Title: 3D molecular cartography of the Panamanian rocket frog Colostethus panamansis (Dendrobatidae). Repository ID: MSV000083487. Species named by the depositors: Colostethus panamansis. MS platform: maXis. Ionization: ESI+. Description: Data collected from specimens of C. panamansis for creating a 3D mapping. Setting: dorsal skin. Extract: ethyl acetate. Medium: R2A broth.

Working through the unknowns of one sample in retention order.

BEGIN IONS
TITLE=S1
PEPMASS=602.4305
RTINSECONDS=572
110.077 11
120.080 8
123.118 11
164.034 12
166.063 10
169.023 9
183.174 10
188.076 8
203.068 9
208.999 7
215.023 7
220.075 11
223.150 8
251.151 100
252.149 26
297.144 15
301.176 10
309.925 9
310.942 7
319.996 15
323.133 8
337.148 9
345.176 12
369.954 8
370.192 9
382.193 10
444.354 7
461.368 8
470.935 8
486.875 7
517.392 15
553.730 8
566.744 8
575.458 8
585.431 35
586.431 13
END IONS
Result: Small ions: 169.023 C6H5N2O4+, 123.118 C9H15+.

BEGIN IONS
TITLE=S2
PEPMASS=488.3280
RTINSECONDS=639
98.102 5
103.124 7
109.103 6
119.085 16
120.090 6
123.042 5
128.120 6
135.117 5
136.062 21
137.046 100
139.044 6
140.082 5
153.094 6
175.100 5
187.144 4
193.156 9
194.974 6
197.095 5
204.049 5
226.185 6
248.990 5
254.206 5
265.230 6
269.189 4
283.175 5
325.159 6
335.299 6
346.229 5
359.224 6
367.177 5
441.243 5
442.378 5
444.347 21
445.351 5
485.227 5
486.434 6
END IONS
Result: Small ions: 109.103 C8H13+, 103.124 C5H15N2+.

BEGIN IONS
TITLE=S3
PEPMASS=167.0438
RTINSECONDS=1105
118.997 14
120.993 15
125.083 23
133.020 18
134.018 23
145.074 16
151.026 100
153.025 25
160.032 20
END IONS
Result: Candidate ion formulas, none certain: C7H7N2O3+ (score 0.36, explains 31%).
